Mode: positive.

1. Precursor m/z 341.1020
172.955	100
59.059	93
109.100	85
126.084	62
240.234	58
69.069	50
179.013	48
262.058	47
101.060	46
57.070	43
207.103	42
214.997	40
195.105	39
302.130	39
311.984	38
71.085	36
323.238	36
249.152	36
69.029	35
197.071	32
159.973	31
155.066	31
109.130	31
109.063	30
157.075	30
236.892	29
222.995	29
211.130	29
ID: Tentative composition C19H17O6+. Much of the strong signal is not assigned to this ion. tR 20.2 min.

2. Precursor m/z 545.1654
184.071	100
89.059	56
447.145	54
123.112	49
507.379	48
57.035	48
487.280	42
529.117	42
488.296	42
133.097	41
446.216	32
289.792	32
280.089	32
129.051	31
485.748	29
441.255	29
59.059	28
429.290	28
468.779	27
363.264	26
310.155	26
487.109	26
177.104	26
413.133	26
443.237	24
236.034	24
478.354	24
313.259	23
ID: Small ions: 89.059 C4H9O2+. Possible markers: 89.059 (polyethylene glycol unit). tR 20.4 min.

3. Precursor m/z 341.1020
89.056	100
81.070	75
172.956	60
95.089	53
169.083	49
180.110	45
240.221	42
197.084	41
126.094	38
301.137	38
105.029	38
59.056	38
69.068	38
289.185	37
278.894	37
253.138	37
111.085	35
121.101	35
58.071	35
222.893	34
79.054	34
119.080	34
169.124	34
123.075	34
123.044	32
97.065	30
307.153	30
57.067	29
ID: Small ions: 123.044 C7H7O2+, 121.101 C9H13+, 97.065 C6H9O+, 81.070 C6H9+, 79.054 C6H7+. tR 20.0 min.

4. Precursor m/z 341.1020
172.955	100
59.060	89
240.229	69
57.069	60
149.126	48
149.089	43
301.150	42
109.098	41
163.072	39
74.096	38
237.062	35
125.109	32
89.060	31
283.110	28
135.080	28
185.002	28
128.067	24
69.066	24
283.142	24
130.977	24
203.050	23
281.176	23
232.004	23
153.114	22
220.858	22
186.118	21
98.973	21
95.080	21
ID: Small ions: 89.060 C4H9O2+, 74.096 C4H12N+, 59.060 C2H7N2+, 57.069 C4H9+. Possible markers: 89.060 (polyethylene glycol unit). tR 19.6 min.

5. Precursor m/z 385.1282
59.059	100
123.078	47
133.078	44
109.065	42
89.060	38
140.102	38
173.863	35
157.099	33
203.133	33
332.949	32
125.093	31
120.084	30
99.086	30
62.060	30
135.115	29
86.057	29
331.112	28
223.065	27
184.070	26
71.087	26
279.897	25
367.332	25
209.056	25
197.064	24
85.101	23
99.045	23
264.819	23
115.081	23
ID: Small ions: 109.065 C7H9O+, 99.045 C5H7O2+, 89.060 C4H9O2+, 85.101 C6H13+, 62.060 C2H8NO+. Possible markers: 89.060 (polyethylene glycol unit). tR 19.5 min.

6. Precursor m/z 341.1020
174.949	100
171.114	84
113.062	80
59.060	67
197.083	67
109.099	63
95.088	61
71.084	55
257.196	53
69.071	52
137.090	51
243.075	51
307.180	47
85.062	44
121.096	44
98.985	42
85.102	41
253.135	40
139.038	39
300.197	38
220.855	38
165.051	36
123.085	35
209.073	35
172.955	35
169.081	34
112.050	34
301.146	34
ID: Small ions: 121.096 C4H13N2O2+, 85.102 C6H13+, 59.060 C2H7N2+. tR 20.0 min.

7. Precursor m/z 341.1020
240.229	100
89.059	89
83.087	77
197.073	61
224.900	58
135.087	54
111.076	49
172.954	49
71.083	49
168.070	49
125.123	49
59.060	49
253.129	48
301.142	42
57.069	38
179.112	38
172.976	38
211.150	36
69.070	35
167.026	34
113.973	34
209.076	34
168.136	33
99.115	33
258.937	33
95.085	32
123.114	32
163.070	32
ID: Small ions: 95.085 C7H11+, 89.059 C4H9O2+, 69.070 C5H9+, 59.060 C2H7N2+, 57.069 C4H9+. Possible markers: 89.059 (polyethylene glycol unit). tR 20.1 min.

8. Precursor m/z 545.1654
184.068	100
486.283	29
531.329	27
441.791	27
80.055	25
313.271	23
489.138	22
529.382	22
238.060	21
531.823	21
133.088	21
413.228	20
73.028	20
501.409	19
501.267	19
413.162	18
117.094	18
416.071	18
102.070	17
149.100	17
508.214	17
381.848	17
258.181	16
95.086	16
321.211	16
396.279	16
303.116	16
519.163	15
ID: Small ions: 95.086 C7H11+, 73.028 C3H5O2+. tR 20.1 min.

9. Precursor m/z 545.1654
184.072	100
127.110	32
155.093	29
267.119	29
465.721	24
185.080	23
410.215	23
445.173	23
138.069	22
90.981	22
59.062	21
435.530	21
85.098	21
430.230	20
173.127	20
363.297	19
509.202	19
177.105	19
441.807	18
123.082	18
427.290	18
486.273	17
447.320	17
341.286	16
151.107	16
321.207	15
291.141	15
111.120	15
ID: Tentative formulas, best first: C24H34KN4O4S2+ 0.61. Top candidate: [M+K]+ of C24H34N4O4S2. Assuming C24H34KN4O4S2+: main product ions: 321.207 C20H25N4+, 184.072 C7H15KNO2+, 177.105 C7H17N2OS+, 173.127 C8H17N2O2+, 151.107 C5H15N2O3+, 138.069 C3H12N3OS+. tR 20.1 min.

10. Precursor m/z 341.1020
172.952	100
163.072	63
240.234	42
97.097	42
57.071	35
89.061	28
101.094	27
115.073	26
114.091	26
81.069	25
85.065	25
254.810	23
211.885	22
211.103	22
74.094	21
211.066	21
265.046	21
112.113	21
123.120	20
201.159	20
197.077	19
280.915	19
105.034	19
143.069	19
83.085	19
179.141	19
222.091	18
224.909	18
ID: Small ions: 114.091 C6H12NO+, 85.065 C5H9O+, 83.085 C6H11+, 81.069 C6H9+. tR 19.5 min.

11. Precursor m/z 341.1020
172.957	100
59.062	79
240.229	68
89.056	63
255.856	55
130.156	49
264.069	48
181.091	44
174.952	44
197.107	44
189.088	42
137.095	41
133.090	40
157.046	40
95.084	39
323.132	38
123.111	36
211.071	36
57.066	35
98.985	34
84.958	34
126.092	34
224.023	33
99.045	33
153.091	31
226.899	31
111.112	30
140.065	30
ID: Small ions: 126.092 C7H12NO+. tR 19.7 min.

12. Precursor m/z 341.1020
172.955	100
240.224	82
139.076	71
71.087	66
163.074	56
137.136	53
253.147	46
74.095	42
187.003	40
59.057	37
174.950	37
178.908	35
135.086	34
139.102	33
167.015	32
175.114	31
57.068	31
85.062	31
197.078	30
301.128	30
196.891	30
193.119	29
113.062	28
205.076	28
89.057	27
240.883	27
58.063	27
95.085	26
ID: Tentative composition C19H17O6+. Much of the strong signal is not assigned to this ion. tR 19.7 min.

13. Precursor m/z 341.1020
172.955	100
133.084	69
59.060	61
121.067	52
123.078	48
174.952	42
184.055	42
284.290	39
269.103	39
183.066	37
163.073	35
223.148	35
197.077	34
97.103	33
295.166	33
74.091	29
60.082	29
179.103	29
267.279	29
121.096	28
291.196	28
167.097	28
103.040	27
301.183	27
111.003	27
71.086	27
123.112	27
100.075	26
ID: Small ions: 103.040 C4H7O3+, 71.086 C5H11+, 59.060 C2H7N2+. tR 19.6 min.

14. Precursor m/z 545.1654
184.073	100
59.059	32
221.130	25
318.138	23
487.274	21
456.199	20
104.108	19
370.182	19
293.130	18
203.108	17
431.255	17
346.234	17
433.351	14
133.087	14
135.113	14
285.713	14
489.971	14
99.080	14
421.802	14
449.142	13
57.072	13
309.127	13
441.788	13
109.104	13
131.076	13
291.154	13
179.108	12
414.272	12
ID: Small ions: 59.059 C2H7N2+. tR 20.3 min.

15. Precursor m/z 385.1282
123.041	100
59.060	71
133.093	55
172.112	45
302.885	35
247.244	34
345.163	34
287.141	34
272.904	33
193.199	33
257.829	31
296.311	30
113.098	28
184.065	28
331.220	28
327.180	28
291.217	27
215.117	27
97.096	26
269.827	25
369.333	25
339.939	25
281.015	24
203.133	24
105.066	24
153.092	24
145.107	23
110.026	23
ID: Tentative composition C21H21O7+. Much of the strong signal is not assigned to this ion. tR 20.1 min.

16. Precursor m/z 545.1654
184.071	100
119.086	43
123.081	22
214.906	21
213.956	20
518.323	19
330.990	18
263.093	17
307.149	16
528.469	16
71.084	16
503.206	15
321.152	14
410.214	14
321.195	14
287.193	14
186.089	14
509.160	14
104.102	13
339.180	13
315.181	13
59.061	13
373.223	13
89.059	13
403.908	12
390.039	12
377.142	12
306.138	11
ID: Small ions: 123.081 C8H11O+, 119.086 C9H11+, 89.059 C4H9O2+, 59.061 C2H7N2+. tR 20.2 min.

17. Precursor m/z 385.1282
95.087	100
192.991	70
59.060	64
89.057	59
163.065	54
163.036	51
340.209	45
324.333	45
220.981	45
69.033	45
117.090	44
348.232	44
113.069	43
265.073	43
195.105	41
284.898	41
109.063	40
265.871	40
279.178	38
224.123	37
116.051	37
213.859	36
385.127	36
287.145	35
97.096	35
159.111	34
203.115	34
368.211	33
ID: Tentative composition C14H21N6O5S+. This spectrum alone may not be enough to confirm it. tR 19.6 min.

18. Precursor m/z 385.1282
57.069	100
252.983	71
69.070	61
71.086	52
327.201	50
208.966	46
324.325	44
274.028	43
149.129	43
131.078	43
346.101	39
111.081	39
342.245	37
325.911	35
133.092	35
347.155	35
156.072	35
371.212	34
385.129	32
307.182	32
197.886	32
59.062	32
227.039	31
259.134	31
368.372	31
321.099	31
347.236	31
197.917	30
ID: Tentative composition C21H21O7+. Much of the strong signal is not assigned to this ion. tR 20.3 min.

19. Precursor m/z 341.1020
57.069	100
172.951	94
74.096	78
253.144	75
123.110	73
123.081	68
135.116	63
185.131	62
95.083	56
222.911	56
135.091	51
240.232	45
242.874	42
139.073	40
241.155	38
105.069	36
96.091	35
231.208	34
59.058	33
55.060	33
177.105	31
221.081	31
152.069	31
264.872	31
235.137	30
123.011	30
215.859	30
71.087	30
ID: Small ions: 135.116 C10H15+, 135.091 C8H11N2+, 105.069 C8H9+, 74.096 C4H12N+, 57.069 C4H9+. tR 19.9 min.

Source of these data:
Organism: Homo sapiens
Acquired on: 6520 Quadrupole Time-of-Flight LC/MS
Study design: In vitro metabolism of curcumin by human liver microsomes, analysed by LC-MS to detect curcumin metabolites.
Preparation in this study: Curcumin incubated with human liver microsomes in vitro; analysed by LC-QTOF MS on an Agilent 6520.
Run details: treatment: curcumin; material: human liver microsomes; setting: in vitro incubation
Data set: curcumin metabolite by human liver microsomes in vitro
Tags: curcumin, metabolite
MassIVE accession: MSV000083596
